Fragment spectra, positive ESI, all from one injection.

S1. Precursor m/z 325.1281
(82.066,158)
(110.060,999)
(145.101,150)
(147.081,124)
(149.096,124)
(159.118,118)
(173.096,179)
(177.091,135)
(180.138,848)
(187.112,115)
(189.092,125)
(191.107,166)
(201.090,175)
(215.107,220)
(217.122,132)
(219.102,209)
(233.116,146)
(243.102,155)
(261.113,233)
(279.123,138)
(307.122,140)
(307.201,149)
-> Neutral losses: CH2O2 to 279.123, CH2O2 + H2O to 261.113, C6H8O6 to 149.096. Likely formula C16H20O7 ([M+H]+, ion C16H21O7+). Observed at 216 s.

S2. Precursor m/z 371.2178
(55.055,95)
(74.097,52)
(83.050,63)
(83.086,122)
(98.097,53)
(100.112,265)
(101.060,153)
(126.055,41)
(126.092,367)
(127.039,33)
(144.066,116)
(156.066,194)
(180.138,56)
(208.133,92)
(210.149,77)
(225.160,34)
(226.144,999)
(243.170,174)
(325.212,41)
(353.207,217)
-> Likely formula C18H30N2O6 ([M+H]+, ion C18H31N2O6+). Observed at 216 s.

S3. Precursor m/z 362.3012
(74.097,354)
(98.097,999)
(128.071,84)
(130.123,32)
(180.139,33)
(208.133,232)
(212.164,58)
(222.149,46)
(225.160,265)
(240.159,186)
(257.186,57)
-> Low-mass fragments fit 128.071 C6H10NO2+, 98.097 C6H12N+, 74.097 C4H12N+. Formula candidates: C18H40N3O4+ (score 0.32, explains 55%). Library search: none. Observed at 217 s.

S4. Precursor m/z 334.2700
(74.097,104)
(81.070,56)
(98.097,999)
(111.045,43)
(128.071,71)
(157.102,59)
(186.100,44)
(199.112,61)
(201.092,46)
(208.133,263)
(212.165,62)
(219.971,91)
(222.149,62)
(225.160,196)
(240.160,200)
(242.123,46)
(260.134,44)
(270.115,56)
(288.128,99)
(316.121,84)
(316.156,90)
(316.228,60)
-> Low-mass fragments fit 128.071 C6H10NO2+, 98.097 C6H12N+, 74.097 C4H12N+. Formula: undetermined. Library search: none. Observed at 218 s.

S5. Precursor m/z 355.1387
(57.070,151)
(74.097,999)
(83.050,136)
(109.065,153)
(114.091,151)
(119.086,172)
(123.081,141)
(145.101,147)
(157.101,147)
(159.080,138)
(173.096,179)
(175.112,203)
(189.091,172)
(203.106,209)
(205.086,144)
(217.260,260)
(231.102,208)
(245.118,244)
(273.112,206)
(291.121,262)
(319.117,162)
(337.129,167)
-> Neutral losses: H2O to 337.129. Likely formula C17H22O8 ([M+H]+, ion C17H23O8+). Observed at 219 s.

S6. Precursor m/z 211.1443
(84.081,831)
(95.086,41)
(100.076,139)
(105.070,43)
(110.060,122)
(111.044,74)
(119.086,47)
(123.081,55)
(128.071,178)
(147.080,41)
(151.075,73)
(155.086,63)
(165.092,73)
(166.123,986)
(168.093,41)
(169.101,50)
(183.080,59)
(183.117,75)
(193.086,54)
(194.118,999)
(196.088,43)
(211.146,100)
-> Neutral losses: NH3 to 194.118, CH3NO to 166.123. Likely formula C11H18N2O2 ([M+H]+, ion C11H19N2O2+). Observed at 220 s.

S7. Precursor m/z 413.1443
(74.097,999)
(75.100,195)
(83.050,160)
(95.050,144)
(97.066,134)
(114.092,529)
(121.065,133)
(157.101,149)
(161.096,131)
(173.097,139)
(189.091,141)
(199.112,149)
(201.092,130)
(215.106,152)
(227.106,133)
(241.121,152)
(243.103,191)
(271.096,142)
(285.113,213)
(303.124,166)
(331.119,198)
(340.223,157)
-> Likely formula C19H24O10 ([M+H]+, ion C19H25O10+). A better scan would help confirm this. Observed at 221 s.

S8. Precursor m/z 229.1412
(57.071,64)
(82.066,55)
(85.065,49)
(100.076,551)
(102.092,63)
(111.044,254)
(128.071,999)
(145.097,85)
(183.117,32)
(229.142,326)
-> Low-mass fragments fit 82.066 C5H8N+. Formula: undetermined. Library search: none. Observed at 221 s.

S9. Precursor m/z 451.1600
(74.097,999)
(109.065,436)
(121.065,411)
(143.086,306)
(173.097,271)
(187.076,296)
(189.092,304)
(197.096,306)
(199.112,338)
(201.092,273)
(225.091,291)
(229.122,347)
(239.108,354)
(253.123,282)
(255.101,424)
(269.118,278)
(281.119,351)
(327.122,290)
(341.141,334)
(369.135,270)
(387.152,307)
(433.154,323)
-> Best ion formula, uncertain: C22H27O10+. Observed at 221 s.

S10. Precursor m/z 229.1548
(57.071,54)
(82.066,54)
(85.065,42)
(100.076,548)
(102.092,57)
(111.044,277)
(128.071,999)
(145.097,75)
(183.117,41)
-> Likely formula C11H20N2O3 ([M+H]+, ion C11H21N2O3+). Observed at 222 s.

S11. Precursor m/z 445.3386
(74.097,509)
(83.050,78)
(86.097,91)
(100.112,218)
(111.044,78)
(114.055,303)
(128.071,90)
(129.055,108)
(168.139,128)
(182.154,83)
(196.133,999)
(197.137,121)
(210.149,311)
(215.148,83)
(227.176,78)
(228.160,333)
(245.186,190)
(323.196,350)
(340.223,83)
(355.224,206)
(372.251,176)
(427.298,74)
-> Low-mass fragments fit 114.055 C5H8NO2+, 100.112 C6H14N+, 74.097 C4H12N+. Formula: undetermined. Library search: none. Observed at 222 s.

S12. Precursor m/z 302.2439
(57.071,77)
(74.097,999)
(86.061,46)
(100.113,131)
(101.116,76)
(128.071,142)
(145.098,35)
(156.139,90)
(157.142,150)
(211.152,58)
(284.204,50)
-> Low-mass fragments fit 128.071 C6H10NO2+, 100.113 C6H14N+, 74.097 C4H12N+. Formula candidates: C15H32N3O3+ (score 0.41, explains 55%). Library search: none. Observed at 222 s.

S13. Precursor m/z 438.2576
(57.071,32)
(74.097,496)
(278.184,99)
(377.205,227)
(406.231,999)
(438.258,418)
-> Low-mass fragments fit 74.097 C4H12N+. Formula: undetermined. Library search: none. Observed at 223 s.

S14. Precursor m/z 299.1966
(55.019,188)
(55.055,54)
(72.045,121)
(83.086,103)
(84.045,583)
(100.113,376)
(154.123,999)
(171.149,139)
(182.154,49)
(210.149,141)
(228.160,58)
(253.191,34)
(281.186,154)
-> Neutral losses: H2O to 281.186. Likely formula C15H26N2O4 ([M+H]+, ion C15H27N2O4+). Observed at 223 s.

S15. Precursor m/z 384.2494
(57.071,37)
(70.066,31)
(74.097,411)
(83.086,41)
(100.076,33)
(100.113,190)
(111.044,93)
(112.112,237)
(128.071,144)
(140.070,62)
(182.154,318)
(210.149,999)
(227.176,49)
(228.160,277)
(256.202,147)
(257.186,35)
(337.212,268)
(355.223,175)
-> Best ion formula, uncertain: C19H34N3O5+. Observed at 223 s.

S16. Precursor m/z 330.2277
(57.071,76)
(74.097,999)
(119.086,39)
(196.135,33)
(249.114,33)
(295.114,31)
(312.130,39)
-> Best ion formula, uncertain: C17H32NO5+. Observed at 224 s.

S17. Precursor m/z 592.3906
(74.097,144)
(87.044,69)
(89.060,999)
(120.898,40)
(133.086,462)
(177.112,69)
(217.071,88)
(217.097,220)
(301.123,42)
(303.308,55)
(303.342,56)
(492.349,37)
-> Likely formula C26H54O13 ([M+NH4]+, ion C26H58NO13+). Class: Organooxygen compounds. Observed at 224 s.
Ranked candidates for C26H54O13 [M+NH4]+: CCOCCOCCOCCOCCOCCOCCOCCOCCOCCOCCOCCOCCO (16%) | OCCOCCOCCOCCOCCOCCCCOCCOCCOCCOCCOCCOCCO (9%) | something else (75%)

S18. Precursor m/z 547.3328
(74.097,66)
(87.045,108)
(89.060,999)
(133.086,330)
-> Likely dodecaethylene glycol, OCCOCCOCCOCCOCCOCCOCCOCCOCCOCCOCCOCCO (C24H50O13, [M+H]+). Class: Organooxygen compounds. Observed at 225 s.
Ranked candidates for C24H50O13 [M+H]+: dodecaethylene glycol, OCCOCCOCCOCCOCCOCCOCCOCCOCCOCCOCCOCCO (83%) | something else (17%)

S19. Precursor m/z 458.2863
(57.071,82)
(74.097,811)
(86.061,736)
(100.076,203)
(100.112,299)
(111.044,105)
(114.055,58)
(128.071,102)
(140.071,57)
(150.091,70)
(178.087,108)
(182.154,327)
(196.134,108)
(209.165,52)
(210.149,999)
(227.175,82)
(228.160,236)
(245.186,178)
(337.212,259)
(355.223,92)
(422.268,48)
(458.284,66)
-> Likely formula C22H39N3O7 ([M+H]+, ion C22H40N3O7+). A better scan would help confirm this. Observed at 226 s.

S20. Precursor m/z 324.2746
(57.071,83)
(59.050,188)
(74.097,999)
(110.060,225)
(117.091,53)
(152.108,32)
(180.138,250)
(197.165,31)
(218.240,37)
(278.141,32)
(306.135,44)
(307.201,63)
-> Best ion formula, uncertain: C16H38NO5+. Observed at 226 s.

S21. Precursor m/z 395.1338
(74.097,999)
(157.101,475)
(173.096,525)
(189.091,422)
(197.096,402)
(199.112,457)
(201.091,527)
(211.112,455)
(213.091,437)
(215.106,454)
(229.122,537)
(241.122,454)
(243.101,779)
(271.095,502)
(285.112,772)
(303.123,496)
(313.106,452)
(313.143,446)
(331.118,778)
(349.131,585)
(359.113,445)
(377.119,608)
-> Neutral losses: 2 H2O to 359.113, CH2O2 + H2O to 331.118. Likely formula C19H22O9 ([M+H]+, ion C19H23O9+). Observed at 227 s.

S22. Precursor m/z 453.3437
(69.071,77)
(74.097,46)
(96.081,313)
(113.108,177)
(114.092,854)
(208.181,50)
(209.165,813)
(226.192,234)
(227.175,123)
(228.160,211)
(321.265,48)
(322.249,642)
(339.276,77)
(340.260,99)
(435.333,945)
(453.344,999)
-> Ion formula C24H45N4O4+; adduct and structure open. Class: Lactams. Observed at 227 s.

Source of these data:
Source given for the study: environmental samples
Acquired on: Q Exactive HF
Study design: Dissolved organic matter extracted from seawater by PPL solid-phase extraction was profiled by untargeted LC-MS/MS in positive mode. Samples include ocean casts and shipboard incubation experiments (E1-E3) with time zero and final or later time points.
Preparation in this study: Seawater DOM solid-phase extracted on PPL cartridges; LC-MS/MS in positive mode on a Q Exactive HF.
Sample: material: seawater dissolved organic matter; extract: PPL solid-phase extraction; method: LC-MS/MS positive mode, Q Exactive HF; setting: incubation experiment E1
Title: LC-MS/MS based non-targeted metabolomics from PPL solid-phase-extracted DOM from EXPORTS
Tags: DOM, LC-MS/MS
Repository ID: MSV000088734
